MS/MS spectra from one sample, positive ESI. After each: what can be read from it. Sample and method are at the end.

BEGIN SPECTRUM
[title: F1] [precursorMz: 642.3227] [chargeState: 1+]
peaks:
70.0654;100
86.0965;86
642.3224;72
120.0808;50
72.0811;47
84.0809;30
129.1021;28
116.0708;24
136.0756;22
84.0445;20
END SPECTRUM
Fragments with one fitting formula: 136.0756 C8H10NO+, 129.1021 C6H13N2O+, 120.0808 C8H10N+, 116.0708 C5H10NO2+, 86.0965 C5H12N+, 84.0809 C5H10N+, 84.0445 C4H6NO+, 72.0811 C4H10N+, 70.0654 C4H8N+. Formula: undetermined. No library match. Eluted at 143 s.

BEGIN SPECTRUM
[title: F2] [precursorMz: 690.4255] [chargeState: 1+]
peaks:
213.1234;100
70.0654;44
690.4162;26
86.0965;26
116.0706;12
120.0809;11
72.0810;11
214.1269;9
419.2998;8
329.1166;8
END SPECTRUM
Fragments with one fitting formula: 120.0809 C8H10N+, 116.0706 C5H10NO2+, 86.0965 C5H12N+, 72.0810 C4H10N+, 70.0654 C4H8N+. Formula: undetermined. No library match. Eluted at 147 s.

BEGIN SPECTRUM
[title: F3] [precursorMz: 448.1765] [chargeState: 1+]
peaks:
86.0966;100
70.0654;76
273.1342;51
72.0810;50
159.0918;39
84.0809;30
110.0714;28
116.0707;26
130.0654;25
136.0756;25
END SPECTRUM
Fragments with one fitting formula: 159.0918 C10H11N2+, 136.0756 C8H10NO+, 130.0654 C9H8N+, 116.0707 C5H10NO2+, 110.0714 C5H8N3+, 86.0966 C5H12N+, 84.0809 C5H10N+, 72.0810 C4H10N+, 70.0654 C4H8N+. Formula: undetermined. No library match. Eluted at 90 s.

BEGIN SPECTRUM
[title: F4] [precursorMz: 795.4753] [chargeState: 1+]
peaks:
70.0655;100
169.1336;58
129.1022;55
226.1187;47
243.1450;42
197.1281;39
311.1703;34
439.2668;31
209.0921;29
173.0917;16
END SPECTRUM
Likely formula C36H62N10O10 ([M+H]+, ion C36H63N10O10+). Likely class: Polypeptides. (p = 0.84). Eluted at 97 s.
Annotated peaks: 243.1450 C10H19N4O3+; 226.1187 C10H16N3O3+; 209.0921 C10H13N2O3+; 197.1281 C10H17N2O2+; 173.0917 C7H13N2O3+; 169.1336 C9H17N2O+; 129.1022 C6H13N2O+; 70.0655 C4H8N+

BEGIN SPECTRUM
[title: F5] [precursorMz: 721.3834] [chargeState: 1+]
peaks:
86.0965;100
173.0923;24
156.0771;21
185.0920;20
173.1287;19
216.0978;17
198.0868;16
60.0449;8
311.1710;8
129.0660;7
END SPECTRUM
Fragments with one fitting formula: 173.1287 C8H17N2O2+, 173.0923 C7H13N2O3+, 129.0660 C5H9N2O2+, 86.0965 C5H12N+, 60.0449 C2H6NO+. Formula: undetermined. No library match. Eluted at 84 s.

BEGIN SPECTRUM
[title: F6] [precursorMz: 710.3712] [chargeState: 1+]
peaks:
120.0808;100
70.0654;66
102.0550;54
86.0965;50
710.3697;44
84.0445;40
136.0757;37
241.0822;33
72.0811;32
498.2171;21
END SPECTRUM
Tentative composition C30H53N7NaO11+. This ion alone may not settle the call. (p = 0.73). Eluted at 137 s.
Annotated peaks: 710.3697 C30H53N7NaO11+ precursor; 136.0757 C8H10NO+; 120.0808 C8H10N+; 102.0550 C4H8NO2+; 86.0965 C5H12N+; 84.0445 C4H6NO+; 72.0811 C4H10N+; 70.0654 C4H8N+

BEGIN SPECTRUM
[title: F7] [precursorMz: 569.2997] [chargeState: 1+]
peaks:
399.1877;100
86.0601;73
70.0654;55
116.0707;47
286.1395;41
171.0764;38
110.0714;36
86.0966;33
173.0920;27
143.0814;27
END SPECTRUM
Fragments with one fitting formula: 173.0920 C7H13N2O3+, 171.0764 C7H11N2O3+, 143.0814 C6H11N2O2+, 116.0707 C5H10NO2+, 110.0714 C5H8N3+, 86.0966 C5H12N+, 86.0601 C4H8NO+, 70.0654 C4H8N+. Formula: undetermined. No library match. Eluted at 88 s.

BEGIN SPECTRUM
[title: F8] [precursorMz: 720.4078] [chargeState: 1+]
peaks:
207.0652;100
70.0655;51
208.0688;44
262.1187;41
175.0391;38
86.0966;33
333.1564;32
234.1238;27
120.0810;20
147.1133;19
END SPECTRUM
Fragments with one fitting formula: 147.1133 C6H15N2O2+, 120.0810 C8H10N+, 86.0966 C5H12N+, 70.0655 C4H8N+. Formula: undetermined. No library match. Eluted at 105 s.

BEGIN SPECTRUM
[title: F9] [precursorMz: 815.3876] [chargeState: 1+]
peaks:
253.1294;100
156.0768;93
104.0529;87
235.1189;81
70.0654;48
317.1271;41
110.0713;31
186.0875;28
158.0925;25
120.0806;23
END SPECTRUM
Fragments with one fitting formula: 158.0925 C6H12N3O2+, 156.0768 C6H10N3O2+, 120.0806 C8H10N+, 110.0713 C5H8N3+, 70.0654 C4H8N+. Formula: undetermined. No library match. Eluted at 131 s.

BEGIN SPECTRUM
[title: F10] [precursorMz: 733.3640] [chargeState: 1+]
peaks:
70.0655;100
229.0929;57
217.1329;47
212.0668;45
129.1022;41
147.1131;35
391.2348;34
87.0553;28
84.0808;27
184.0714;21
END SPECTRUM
Fragments with one fitting formula: 147.1131 C6H15N2O2+, 129.1022 C6H13N2O+, 87.0553 C3H7N2O+, 84.0808 C5H10N+, 70.0655 C4H8N+. Formula: undetermined. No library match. Eluted at 90 s.

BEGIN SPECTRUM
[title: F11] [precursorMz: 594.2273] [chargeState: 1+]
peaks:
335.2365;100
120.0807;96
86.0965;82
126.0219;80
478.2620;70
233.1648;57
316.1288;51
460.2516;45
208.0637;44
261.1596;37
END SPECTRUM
Fragments with one fitting formula: 120.0807 C8H10N+, 86.0965 C5H12N+. Formula: undetermined. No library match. Eluted at 182 s.

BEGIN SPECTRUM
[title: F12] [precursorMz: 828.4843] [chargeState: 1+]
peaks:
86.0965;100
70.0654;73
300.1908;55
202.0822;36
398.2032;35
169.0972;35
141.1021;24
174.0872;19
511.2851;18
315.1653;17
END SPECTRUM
Tentative composition C42H66N7O10+. This ion alone may not settle the call. (p = 0.58). Eluted at 180 s.
Annotated peaks: 300.1908 C14H26N3O4+; 202.0822 C7H12N3O4+; 174.0872 C6H12N3O3+; 169.0972 C8H13N2O2+; 141.1021 C7H13N2O+; 86.0965 C5H12N+; 70.0654 C4H8N+

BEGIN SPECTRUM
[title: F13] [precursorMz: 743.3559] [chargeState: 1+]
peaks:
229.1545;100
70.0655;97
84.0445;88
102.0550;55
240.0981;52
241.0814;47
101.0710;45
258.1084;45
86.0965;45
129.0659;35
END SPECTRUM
Fragments with one fitting formula: 129.0659 C5H9N2O2+, 102.0550 C4H8NO2+, 101.0710 C4H9N2O+, 86.0965 C5H12N+, 84.0445 C4H6NO+, 70.0655 C4H8N+. Formula: undetermined. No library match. Eluted at 105 s.

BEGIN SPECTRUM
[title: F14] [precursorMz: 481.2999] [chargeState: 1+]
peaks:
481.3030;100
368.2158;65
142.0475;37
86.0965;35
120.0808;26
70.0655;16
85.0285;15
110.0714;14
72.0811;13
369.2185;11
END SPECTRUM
Fragments with one fitting formula: 120.0808 C8H10N+, 110.0714 C5H8N3+, 86.0965 C5H12N+, 85.0285 C4H5O2+, 72.0811 C4H10N+, 70.0655 C4H8N+. Formula: undetermined. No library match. Eluted at 162 s.

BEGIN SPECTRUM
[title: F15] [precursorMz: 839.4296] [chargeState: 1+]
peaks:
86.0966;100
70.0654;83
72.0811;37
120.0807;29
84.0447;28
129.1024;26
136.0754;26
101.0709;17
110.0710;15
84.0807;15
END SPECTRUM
Fragments with one fitting formula: 129.1024 C6H13N2O+, 120.0807 C8H10N+, 110.0710 C5H8N3+, 101.0709 C4H9N2O+, 86.0966 C5H12N+, 84.0807 C5H10N+, 84.0447 C4H6NO+, 72.0811 C4H10N+, 70.0654 C4H8N+. Formula: undetermined. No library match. Eluted at 166 s.

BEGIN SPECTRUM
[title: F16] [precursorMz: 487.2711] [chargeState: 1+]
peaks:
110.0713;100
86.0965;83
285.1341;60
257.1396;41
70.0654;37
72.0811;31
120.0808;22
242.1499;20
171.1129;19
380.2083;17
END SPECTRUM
Fragments with one fitting formula: 171.1129 C8H15N2O2+, 120.0808 C8H10N+, 110.0713 C5H8N3+, 86.0965 C5H12N+, 72.0811 C4H10N+, 70.0654 C4H8N+. Formula: undetermined. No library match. Eluted at 110 s.

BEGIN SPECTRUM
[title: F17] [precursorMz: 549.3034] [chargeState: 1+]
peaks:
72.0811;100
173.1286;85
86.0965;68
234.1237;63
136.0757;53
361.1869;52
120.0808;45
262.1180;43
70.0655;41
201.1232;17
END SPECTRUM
Fragments with one fitting formula: 173.1286 C8H17N2O2+, 136.0757 C8H10NO+, 120.0808 C8H10N+, 86.0965 C5H12N+, 72.0811 C4H10N+, 70.0655 C4H8N+. Candidate ion formulas, none certain: C26H41N6O7+ (score 0.11, explains 100%). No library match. Eluted at 140 s.

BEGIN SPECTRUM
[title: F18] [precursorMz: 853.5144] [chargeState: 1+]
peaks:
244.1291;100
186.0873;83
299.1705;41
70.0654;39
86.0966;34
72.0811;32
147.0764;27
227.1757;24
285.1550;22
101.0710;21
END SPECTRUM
Fragments with one fitting formula: 147.0764 C5H11N2O3+, 101.0710 C4H9N2O+, 86.0966 C5H12N+, 72.0811 C4H10N+, 70.0654 C4H8N+. Formula: undetermined. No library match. Eluted at 156 s.

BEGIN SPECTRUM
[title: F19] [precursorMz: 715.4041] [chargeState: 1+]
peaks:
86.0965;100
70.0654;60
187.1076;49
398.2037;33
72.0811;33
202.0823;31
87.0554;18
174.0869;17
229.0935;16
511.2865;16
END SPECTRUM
Fragments with one fitting formula: 174.0869 C6H12N3O3+, 87.0554 C3H7N2O+, 86.0965 C5H12N+, 72.0811 C4H10N+, 70.0654 C4H8N+. Formula: undetermined. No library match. Eluted at 144 s.

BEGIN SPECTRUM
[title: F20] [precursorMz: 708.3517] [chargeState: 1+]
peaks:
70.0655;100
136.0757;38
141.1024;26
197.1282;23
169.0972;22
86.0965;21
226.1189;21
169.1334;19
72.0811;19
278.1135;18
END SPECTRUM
Fragments with one fitting formula: 169.0972 C8H13N2O2+, 141.1024 C7H13N2O+, 136.0757 C8H10NO+, 86.0965 C5H12N+, 72.0811 C4H10N+, 70.0655 C4H8N+. Formula: undetermined. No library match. Eluted at 103 s.

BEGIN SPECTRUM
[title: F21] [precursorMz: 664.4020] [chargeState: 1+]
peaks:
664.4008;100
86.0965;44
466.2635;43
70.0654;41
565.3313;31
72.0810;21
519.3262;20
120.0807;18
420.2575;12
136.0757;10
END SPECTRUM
Likely formula C30H55N7O8 ([M+Na]+, ion C30H55N7NaO8+). Likely class: Carboxylic acids and derivatives. This ion alone may not settle the call. (p = 0.88). Eluted at 164 s.
Annotated peaks: 664.4008 C30H55N7NaO8+ precursor; 565.3313 C25H46N6NaO7+; 519.3262 C24H44N6NaO5+; 136.0757 C8H10NO+; 120.0807 C8H10N+; 86.0965 C5H12N+; 72.0810 C4H10N+; 70.0654 C4H8N+

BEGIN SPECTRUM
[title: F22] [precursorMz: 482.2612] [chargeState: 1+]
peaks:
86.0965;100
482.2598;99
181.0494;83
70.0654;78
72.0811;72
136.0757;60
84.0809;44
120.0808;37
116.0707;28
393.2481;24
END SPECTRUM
Fragments with one fitting formula: 136.0757 C8H10NO+, 120.0808 C8H10N+, 116.0707 C5H10NO2+, 86.0965 C5H12N+, 84.0809 C5H10N+, 72.0811 C4H10N+, 70.0654 C4H8N+. Formula: undetermined. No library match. Eluted at 113 s.

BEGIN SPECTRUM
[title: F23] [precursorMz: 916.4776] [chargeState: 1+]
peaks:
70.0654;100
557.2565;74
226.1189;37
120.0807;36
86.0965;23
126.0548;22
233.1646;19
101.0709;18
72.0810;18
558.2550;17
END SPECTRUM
Fragments with one fitting formula: 126.0548 C6H8NO2+, 120.0807 C8H10N+, 101.0709 C4H9N2O+, 86.0965 C5H12N+, 72.0810 C4H10N+, 70.0654 C4H8N+. Formula: undetermined. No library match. Eluted at 142 s.

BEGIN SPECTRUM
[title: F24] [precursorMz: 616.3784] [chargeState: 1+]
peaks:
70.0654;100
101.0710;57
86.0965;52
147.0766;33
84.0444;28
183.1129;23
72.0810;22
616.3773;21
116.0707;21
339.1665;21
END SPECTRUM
Fragments with one fitting formula: 147.0766 C5H11N2O3+, 116.0707 C5H10NO2+, 101.0710 C4H9N2O+, 86.0965 C5H12N+, 84.0444 C4H6NO+, 72.0810 C4H10N+, 70.0654 C4H8N+. Formula: undetermined. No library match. Eluted at 98 s.

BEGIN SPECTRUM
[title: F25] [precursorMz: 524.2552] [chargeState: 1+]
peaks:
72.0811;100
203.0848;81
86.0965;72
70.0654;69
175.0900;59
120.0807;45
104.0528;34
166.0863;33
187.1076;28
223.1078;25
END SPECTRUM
Fragments with one fitting formula: 120.0807 C8H10N+, 86.0965 C5H12N+, 72.0811 C4H10N+, 70.0654 C4H8N+. Formula: undetermined. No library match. Eluted at 153 s.

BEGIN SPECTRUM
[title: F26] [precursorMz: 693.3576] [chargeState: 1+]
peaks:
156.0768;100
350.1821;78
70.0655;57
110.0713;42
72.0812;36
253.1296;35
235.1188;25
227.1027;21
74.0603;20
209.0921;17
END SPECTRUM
Likely formula C31H48N8O10 ([M+H]+, ion C31H49N8O10+). (p = 0.79). Eluted at 99 s.
Candidates for C31H48N8O10 [M+H]+, with the chance of each: CC(=O)NC(C(=O)NC(C(=O)NC(C(=O)N1CCCC1C(=O)N1CCCC1C(=O)NC(Cc1cnc[nH]1)C(=O)O)C(C)C)C(C)O)C(C)O (in silico) (19%); none of these (81%)
Annotated peaks: 253.1296 C11H17N4O3+; 235.1188 C11H15N4O2+; 227.1027 C10H15N2O4+; 209.0921 C10H13N2O3+; 156.0768 C6H10N3O2+; 110.0713 C5H8N3+; 74.0603 C3H8NO+; 72.0812 C4H10N+; 70.0655 C4H8N+

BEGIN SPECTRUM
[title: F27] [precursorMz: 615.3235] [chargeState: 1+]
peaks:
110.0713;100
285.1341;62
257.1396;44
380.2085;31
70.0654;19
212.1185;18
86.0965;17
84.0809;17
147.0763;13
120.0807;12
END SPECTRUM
Likely formula C29H42N8O7 ([M+H]+, ion C29H43N8O7+). (p = 0.80). Eluted at 106 s.
Annotated peaks: 257.1396 C14H17N4O+; 212.1185 C13H14N3+; 147.0763 C5H11N2O3+; 120.0807 C8H10N+; 110.0713 C5H8N3+; 86.0965 C5H12N+; 84.0809 C5H10N+; 70.0654 C4H8N+

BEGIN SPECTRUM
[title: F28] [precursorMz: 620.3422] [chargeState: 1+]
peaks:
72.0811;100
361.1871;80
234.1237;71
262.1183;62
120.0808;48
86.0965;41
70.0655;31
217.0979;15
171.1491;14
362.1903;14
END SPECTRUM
Fragments with one fitting formula: 171.1491 C9H19N2O+, 120.0808 C8H10N+, 86.0965 C5H12N+, 72.0811 C4H10N+, 70.0655 C4H8N+. Formula: undetermined. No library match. Eluted at 143 s.

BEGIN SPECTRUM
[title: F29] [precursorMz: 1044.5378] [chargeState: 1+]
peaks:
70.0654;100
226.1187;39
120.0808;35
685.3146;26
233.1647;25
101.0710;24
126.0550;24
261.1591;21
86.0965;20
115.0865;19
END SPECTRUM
Fragments with one fitting formula: 126.0550 C6H8NO2+, 120.0808 C8H10N+, 115.0865 C5H11N2O+, 101.0710 C4H9N2O+, 86.0965 C5H12N+, 70.0654 C4H8N+. Formula: undetermined. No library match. Eluted at 139 s.

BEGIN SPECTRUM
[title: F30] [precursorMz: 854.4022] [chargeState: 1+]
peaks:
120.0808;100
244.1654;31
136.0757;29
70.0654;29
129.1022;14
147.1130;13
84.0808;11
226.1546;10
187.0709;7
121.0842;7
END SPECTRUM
Tentative composition C38H64NO20+. This ion alone may not settle the call. (p = 0.71). Eluted at 111 s.
Annotated peaks: 136.0757 C8H10NO+; 120.0808 C8H10N+; 84.0808 C5H10N+; 70.0654 C4H8N+

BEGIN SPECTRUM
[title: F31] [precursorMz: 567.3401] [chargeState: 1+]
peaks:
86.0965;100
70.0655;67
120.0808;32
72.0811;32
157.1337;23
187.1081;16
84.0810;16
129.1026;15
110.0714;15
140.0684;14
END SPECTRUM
Fragments with one fitting formula: 157.1337 C8H17N2O+, 129.1026 C6H13N2O+, 120.0808 C8H10N+, 110.0714 C5H8N3+, 86.0965 C5H12N+, 84.0810 C5H10N+, 72.0811 C4H10N+, 70.0655 C4H8N+. Formula: undetermined. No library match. Eluted at 174 s.

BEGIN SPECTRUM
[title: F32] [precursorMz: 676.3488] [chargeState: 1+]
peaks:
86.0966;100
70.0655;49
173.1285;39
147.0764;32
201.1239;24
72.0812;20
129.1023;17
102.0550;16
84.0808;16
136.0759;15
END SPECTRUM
Fragments with one fitting formula: 173.1285 C8H17N2O2+, 147.0764 C5H11N2O3+, 136.0759 C8H10NO+, 129.1023 C6H13N2O+, 102.0550 C4H8NO2+, 86.0966 C5H12N+, 84.0808 C5H10N+, 72.0812 C4H10N+, 70.0655 C4H8N+. Formula: undetermined. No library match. Eluted at 125 s.

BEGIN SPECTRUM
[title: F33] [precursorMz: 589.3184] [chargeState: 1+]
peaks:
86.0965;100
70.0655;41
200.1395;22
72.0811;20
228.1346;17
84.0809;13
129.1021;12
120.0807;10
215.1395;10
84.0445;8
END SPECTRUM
Fragments with one fitting formula: 129.1021 C6H13N2O+, 120.0807 C8H10N+, 86.0965 C5H12N+, 84.0809 C5H10N+, 84.0445 C4H6NO+, 72.0811 C4H10N+, 70.0655 C4H8N+. Candidate ion formulas, none certain: C25H45N6O10+ (score 0.23, explains 100%). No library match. Eluted at 129 s.

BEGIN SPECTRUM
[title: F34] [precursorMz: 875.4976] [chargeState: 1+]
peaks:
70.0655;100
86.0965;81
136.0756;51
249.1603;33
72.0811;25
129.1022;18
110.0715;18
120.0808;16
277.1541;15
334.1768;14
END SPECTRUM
Likely formula C41H66N10O11 ([M+H]+, ion C41H67N10O11+). (p = 0.73). Eluted at 157 s.
Annotated peaks: 277.1541 C15H21N2O3+; 249.1603 C14H21N2O2+; 136.0756 C8H10NO+; 129.1022 C6H13N2O+; 120.0808 C8H10N+; 110.0715 C5H8N3+; 86.0965 C5H12N+; 72.0811 C4H10N+; 70.0655 C4H8N+

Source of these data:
Source: Mus musculus
Mass spectrometer: Q Exactive
Study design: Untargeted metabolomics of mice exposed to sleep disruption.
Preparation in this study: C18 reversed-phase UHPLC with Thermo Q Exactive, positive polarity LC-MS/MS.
Strain: C57BL/6N
Method: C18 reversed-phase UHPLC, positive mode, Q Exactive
Treatment: sleep disruption (group not specified)
Project: ONR MouseStudy
